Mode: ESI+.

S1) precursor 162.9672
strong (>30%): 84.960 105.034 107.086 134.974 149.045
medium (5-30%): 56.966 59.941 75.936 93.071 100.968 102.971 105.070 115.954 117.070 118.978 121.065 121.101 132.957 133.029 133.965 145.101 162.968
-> Reads as inorganic or metal-containing ion. Confidence 0.80.

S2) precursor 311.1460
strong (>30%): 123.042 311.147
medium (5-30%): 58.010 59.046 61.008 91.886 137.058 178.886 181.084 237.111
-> Formula: undetermined. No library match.

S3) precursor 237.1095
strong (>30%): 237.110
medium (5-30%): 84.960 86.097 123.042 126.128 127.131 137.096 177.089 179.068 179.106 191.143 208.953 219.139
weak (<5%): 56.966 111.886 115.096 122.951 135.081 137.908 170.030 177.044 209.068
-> Precursor loses C2H4O2 to 177.089. Fragments with one fitting formula: 137.096 C9H13O+. Formula: undetermined. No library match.

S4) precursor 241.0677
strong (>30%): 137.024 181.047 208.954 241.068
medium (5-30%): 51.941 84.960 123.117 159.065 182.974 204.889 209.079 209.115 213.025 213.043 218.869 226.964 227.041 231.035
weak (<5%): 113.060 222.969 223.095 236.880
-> Precursor loses C2H4O2 to 181.047. Formula: undetermined. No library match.

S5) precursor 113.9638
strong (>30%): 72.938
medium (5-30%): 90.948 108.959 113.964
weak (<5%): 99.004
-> Reads as iron adduct ion (FeC2H4NO+). Confidence 0.97.

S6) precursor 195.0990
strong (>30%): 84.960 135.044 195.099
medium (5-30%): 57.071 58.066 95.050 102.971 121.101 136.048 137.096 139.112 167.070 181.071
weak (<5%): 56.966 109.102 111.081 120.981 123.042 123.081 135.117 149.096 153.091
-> Formula: undetermined. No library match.

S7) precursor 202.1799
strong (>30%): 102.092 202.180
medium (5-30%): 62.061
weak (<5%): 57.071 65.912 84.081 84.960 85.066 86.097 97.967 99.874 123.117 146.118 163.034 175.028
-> [M+H]+ of C11H23NO2, probably 4-Hydroxy-1-(2-hydroxyethyl)-2,2,6,6-tetramethylpiperidine, CC1(C)CC(O)CC(C)(C)N1CCO. Likely class: Piperidines. Confidence 0.77.
Chance of each structure for C11H23NO2 [M+H]+: 77% 4-Hydroxy-1-(2-hydroxyethyl)-2,2,6,6-tetramethylpiperidine, CC1(C)CC(O)CC(C)(C)N1CCO; 4% 1-(2-hydroxyethyl)-2,2,5,6-tetramethylpiperidin-4-ol, CC1C(O)CC(C)(C)N(CCO)C1C; 4% 1-(2-hydroxyethyl)-2,2,5,5-tetramethylpiperidin-4-ol, CC1(C)CN(CCO)C(C)(C)CC1O; 15% something else
Peak assignments: 62.061 = C2H8NO+; 85.066 = C5H9O+; 86.097 = C5H12N+; 102.092 = C5H12NO+; 123.117 = C9H15+ loss of C2H9NO2; 202.180 = C11H24NO2+ (precursor)

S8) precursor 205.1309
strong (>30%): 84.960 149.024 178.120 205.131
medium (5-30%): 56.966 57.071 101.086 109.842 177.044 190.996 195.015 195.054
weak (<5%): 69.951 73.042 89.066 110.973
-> Best ion formula, uncertain: C10H18N2NaO+.

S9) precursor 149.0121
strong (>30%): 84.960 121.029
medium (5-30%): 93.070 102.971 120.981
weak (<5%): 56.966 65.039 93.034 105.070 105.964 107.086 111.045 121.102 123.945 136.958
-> Precursor loses C2H6O to 102.971. Formula: undetermined. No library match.

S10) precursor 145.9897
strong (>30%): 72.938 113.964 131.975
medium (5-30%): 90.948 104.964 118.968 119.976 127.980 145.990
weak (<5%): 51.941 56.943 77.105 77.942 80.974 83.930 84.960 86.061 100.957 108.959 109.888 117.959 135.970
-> Reads as inorganic or metal-containing ion. Confidence 0.80.

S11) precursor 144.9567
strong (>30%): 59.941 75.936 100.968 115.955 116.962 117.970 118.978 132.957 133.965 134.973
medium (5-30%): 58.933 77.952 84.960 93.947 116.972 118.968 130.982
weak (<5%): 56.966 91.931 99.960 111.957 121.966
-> Reads as inorganic or metal-containing ion. Confidence 0.80.

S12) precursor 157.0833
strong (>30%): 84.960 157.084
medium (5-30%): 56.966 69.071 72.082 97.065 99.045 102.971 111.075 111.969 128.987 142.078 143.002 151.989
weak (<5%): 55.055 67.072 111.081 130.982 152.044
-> Fragments with one fitting formula: 99.045 C5H7O2+. Formula: undetermined. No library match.

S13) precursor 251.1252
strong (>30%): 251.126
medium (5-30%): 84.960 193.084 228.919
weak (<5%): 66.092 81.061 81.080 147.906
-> Best ion formula, uncertain: C12H20NaO4+.

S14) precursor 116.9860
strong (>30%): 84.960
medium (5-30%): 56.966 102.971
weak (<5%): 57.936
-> Reads as inorganic or metal-containing ion. Confidence 0.80.

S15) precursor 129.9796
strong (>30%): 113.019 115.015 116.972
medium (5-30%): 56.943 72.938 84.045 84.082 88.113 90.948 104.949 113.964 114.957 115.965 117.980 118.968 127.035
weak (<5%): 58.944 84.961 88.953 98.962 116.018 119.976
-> Reads as inorganic or metal-containing ion. Confidence 0.80.

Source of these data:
MS platform: Q Exactive
Preparation in this study: Commercial chemical standards in 96-well plate, positive-mode ESI, Q Exactive Orbitrap LC-MS/MS.
Run details: method: positive ESI, Q Exactive Orbitrap; run type: standard
Study: MSMS-Chooser - GNPS00005
Tags: MSMS-Chooser, Chemical Standards, GNPS
MassIVE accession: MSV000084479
